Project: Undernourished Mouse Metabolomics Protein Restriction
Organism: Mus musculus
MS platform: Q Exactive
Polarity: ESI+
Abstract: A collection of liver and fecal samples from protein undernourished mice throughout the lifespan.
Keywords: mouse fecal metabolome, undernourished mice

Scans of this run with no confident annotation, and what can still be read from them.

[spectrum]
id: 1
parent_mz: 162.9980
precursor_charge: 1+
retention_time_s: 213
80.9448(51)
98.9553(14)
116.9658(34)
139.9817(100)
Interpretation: Reads as inorganic or metal-containing ion.

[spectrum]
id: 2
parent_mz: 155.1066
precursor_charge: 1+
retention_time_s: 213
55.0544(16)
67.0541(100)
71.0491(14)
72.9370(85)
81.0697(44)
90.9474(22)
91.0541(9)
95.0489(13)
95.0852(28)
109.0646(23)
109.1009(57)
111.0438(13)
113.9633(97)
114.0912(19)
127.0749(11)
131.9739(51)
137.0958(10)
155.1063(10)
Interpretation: Neutral losses: C2H4 to 127.0749, CH2O2 to 109.1009, C2H6O to 109.0646, C2H4O2 to 95.0852. Fragments: 109.1009 C8H13+, 81.0697 C6H9+, 67.0541 C5H7+. Ion C9H15O2+, likely [M+H]+ of C9H14O2; structure open.

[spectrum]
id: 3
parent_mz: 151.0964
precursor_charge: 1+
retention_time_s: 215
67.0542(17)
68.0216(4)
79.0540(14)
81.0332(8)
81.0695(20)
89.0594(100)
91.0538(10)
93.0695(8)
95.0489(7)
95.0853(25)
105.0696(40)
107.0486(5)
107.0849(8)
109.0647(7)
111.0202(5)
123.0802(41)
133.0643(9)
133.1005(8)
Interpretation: Likely Triethylene glycol, OCCOCCOCCO (C6H14O4, [M+H]+).
Structure candidates for C6H14O4 [M+H]+, most likely first: Triethylene glycol, OCCOCCOCCO, p=0.79; other, p=0.21

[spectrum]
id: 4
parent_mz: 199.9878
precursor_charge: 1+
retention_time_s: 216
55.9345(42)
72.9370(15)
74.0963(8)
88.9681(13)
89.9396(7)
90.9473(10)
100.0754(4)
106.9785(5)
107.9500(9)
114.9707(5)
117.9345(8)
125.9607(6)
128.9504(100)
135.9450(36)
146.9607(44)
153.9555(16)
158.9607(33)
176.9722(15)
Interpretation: Reads as inorganic or metal-containing ion.

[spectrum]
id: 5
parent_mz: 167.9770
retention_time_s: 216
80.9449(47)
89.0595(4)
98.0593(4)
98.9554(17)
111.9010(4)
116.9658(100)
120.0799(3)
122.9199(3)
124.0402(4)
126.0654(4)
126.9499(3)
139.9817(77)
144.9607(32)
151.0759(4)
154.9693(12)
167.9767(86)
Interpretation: Reads as inorganic or metal-containing ion.

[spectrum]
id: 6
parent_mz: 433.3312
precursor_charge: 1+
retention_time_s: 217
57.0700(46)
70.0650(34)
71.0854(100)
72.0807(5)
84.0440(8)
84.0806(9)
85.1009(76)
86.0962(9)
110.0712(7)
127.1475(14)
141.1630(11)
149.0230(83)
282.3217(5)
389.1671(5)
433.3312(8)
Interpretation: Small ions: 85.1009 C6H13+, 71.0854 C5H11+, 57.0700 C4H9+. No formula scored well. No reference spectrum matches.

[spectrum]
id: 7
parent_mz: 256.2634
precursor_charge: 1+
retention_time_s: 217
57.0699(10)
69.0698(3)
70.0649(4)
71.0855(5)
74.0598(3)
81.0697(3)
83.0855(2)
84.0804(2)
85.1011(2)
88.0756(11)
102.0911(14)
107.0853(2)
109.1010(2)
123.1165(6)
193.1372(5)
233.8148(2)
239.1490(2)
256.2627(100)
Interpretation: [M+H]+ of C16H33NO; probably Palmitamide, CCCCCCCCCCCCCCCC(N)=O or a near isomer.
Structure candidates for C16H33NO [M+H]+, most likely first: Palmitamide, CCCCCCCCCCCCCCCC(N)=O, p=0.78; other, p=0.22

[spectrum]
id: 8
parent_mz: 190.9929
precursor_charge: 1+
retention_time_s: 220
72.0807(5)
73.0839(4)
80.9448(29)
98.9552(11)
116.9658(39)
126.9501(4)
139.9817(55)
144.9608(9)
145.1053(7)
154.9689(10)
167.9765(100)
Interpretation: Reads as inorganic or metal-containing ion.

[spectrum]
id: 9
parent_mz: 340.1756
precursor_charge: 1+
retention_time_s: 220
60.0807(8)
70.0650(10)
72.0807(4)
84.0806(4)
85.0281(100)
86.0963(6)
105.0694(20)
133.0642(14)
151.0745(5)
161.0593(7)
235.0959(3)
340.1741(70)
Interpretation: Tentative composition C17H26NO6+.

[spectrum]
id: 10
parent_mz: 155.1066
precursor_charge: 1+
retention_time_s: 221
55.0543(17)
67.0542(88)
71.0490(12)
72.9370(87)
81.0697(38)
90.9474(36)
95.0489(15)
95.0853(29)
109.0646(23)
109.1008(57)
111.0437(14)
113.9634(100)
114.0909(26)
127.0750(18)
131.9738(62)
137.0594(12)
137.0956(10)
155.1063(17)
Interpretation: Neutral losses: C2H4 to 127.0750, CH2O2 to 109.1008, C2H6O to 109.0646, C2H4O2 to 95.0853. Fragment formulas: 109.1008 C8H13+, 67.0542 C5H7+. Ion C9H15O2+, likely [M+H]+ of C9H14O2; structure open.

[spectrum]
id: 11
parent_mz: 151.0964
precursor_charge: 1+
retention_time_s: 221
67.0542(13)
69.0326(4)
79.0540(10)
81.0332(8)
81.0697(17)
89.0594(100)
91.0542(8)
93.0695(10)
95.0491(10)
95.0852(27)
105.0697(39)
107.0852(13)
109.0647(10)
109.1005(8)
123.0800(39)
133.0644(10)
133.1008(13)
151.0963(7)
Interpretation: Peaks explained: 89.0594 C4H9O2+, 67.0542 C5H7+. Likely Triethylene glycol, OCCOCCOCCO (C6H14O4, [M+H]+).

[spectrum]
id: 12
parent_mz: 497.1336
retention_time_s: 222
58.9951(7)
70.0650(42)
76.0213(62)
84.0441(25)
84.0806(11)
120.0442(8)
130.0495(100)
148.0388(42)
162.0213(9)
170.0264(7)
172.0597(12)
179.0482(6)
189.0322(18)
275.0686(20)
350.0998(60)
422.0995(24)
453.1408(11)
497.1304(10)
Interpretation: Main product ions: 148.0388 C8H6NO2+, 130.0495 C5H8NO3+, 76.0213 C2H6NS+, 70.0650 C4H8N+. Ion C20H25N4O9S+, likely [M+H]+ of C20H24N4O9S; structure open.

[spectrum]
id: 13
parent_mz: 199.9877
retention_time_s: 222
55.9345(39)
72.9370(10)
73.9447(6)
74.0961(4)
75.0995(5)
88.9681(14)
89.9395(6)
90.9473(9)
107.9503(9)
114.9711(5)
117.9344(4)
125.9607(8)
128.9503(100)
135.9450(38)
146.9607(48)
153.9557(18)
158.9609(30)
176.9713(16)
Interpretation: Reads as inorganic or metal-containing ion.

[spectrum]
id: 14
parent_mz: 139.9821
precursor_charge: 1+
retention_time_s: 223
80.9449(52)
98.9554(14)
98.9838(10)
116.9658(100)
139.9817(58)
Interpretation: Reads as inorganic or metal-containing ion.

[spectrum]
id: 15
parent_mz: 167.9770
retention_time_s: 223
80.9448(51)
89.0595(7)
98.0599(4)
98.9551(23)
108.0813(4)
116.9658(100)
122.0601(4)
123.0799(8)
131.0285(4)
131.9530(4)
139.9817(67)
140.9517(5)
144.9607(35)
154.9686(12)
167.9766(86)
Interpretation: Reads as inorganic or metal-containing ion.

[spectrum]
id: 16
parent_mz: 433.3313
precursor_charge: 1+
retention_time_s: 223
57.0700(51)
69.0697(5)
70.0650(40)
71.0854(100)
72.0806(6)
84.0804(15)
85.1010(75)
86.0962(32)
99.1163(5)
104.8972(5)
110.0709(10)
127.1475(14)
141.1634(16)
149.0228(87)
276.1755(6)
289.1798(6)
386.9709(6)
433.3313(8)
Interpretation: Small ions: 85.1010 C6H13+, 71.0854 C5H11+, 57.0700 C4H9+. No formula scored well. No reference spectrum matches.

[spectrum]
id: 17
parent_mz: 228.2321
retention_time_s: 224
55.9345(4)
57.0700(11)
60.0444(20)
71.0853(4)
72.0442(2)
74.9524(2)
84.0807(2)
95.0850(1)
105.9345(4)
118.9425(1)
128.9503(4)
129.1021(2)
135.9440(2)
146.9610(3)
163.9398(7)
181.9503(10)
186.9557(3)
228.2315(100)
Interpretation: [M+H]+ of C14H29NO; a weak lead is N-dodecylacetamide, CCCCCCCCCCCCNC(C)=O or something close to it.

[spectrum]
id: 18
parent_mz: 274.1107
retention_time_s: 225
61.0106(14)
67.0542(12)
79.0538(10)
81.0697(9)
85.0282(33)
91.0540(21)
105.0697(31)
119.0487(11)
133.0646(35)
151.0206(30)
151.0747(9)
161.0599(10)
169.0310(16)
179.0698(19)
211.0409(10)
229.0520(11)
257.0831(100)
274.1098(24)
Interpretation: Neutral losses: NH3 to 257.0831, C2H7N to 229.0520. Assigned ions: 257.0831 C12H17O4S+, 133.0646 C9H9O+, 85.0282 C4H5O2+. Tentative composition C12H20NO4S+.

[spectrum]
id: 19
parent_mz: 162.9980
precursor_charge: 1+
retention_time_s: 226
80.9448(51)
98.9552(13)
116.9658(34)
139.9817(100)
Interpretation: Reads as inorganic or metal-containing ion.

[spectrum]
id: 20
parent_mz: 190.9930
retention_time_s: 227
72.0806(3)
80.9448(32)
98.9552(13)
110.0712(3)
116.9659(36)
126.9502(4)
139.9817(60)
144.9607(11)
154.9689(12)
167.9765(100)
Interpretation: Reads as inorganic or metal-containing ion.

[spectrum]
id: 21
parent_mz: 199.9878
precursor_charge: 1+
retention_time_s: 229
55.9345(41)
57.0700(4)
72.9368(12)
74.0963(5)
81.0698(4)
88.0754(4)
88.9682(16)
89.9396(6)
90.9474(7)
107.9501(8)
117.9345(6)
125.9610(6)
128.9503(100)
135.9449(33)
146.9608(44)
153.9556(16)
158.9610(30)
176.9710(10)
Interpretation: Reads as inorganic or metal-containing ion.

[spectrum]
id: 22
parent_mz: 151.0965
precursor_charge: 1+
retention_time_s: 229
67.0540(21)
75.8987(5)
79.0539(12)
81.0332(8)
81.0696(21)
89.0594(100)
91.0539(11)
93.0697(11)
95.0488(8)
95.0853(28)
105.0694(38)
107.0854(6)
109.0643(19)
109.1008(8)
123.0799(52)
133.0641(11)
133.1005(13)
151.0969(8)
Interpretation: Likely Triethylene glycol, OCCOCCOCCO (C6H14O4, [M+H]+).

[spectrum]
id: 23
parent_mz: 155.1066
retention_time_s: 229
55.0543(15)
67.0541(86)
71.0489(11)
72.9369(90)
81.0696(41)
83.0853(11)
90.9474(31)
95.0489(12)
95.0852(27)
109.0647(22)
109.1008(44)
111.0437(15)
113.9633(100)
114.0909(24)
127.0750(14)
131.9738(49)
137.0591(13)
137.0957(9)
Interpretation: Neutral losses: C2H4 to 127.0750, CH2O2 to 109.1008, C2H6O to 109.0647, C2H4O2 to 95.0852. Fragments: 109.1008 C8H13+, 109.0647 C7H9O+, 95.0852 C7H11+, 81.0696 C6H9+, 67.0541 C5H7+, 55.0543 C4H7+. Ion C9H15O2+, likely [M+H]+ of C9H14O2; structure open.

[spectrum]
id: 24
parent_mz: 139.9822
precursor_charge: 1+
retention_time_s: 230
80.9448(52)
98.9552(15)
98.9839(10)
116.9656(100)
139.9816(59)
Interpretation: Reads as inorganic or metal-containing ion.

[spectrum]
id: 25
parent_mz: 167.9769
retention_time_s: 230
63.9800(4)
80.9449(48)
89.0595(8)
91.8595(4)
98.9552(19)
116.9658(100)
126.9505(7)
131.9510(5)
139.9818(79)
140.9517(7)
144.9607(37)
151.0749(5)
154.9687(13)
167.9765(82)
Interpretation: Reads as inorganic or metal-containing ion.
